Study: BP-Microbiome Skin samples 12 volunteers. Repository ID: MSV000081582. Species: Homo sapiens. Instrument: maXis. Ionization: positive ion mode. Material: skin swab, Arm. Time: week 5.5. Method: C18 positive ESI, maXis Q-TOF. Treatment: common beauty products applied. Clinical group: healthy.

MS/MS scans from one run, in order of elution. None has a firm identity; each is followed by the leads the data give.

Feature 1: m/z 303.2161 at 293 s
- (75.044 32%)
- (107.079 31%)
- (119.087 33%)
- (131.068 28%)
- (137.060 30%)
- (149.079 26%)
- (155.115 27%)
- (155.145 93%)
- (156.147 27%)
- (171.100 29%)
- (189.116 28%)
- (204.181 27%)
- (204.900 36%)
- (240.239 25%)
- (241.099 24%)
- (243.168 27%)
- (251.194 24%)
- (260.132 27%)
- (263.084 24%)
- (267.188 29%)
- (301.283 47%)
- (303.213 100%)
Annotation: Best ion formula, uncertain: C16H31O5+. This scan alone may not settle the call. Some main peaks are unassigned, so the spectrum may be mixed.

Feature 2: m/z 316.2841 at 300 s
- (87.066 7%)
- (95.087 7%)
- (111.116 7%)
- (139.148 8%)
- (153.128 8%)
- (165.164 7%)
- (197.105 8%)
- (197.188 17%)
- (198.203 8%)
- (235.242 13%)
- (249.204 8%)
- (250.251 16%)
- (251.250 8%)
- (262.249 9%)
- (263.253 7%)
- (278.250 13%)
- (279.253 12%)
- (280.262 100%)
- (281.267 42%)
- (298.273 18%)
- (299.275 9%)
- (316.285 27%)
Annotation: Best ion formula, uncertain: C18H38NO3+.
Peaks:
m/z 95.087 C7H11+
m/z 111.116 C8H15+
m/z 139.148 C10H19+
m/z 153.128 C10H17O+
m/z 165.164 C12H21+
m/z 235.242 C17H31+ loss of CH7NO3
m/z 250.251 C17H32N+ loss of CH6O3
m/z 280.262 C18H34NO+ loss of 2 H2O
m/z 298.273 C18H36NO2+ loss of H2O
m/z 316.285 C18H38NO3+ (precursor)

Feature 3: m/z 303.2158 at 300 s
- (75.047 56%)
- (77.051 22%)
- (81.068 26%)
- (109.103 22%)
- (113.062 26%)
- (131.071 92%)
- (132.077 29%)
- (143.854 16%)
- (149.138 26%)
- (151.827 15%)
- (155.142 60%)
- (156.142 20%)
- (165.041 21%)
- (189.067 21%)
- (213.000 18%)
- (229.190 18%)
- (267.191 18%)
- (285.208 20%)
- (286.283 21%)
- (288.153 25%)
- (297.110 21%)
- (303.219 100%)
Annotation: Best ion formula, uncertain: C16H31O5+. Some main peaks are unassigned, so the spectrum may be mixed.

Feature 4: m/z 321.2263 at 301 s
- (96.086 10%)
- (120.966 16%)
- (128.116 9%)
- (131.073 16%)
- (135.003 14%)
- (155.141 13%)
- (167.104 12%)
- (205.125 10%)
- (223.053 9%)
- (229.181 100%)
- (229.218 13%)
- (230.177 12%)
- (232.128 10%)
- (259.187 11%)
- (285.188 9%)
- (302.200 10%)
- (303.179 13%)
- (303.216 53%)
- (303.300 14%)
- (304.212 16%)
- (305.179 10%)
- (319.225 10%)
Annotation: The ion is C16H33O6+. This scan alone may not settle the call.

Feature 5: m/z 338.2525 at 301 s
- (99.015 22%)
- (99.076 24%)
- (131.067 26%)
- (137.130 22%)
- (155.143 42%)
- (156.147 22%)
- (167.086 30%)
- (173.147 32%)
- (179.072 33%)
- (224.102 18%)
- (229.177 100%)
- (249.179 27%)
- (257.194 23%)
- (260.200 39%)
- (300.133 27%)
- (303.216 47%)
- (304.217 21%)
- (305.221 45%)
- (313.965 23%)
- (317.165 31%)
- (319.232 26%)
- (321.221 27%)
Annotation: The ion is C16H36NO6+. This scan alone may not settle the call. Some main peaks are unassigned, so the spectrum may be mixed.

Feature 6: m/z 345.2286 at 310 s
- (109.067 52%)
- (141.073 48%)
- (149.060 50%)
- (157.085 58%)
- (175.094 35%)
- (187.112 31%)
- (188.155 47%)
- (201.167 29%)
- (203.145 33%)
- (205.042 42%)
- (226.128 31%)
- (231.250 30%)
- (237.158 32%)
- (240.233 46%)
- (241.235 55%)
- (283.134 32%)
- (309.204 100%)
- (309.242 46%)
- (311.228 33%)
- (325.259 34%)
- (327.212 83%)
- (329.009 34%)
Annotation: Best ion formula, uncertain: C18H33O6+. This scan alone may not settle the call. Some main peaks are unassigned, so the spectrum may be mixed.

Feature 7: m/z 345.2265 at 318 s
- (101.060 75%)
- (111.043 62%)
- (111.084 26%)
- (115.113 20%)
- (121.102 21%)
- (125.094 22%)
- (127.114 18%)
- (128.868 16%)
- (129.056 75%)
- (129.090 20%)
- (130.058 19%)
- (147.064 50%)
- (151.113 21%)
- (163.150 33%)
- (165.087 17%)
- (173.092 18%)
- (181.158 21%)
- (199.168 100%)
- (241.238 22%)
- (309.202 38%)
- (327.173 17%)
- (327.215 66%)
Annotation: Best ion formula, uncertain: C18H33O6+.

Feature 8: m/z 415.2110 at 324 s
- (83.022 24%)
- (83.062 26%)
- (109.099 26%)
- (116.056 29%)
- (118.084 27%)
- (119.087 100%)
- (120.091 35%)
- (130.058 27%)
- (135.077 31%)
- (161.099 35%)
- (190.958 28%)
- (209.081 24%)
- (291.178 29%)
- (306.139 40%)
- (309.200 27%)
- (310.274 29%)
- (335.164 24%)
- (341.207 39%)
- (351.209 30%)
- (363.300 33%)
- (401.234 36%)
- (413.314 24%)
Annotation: The ion is C24H31O6+. This scan alone may not settle the call. Some main peaks are unassigned, so the spectrum may be mixed.
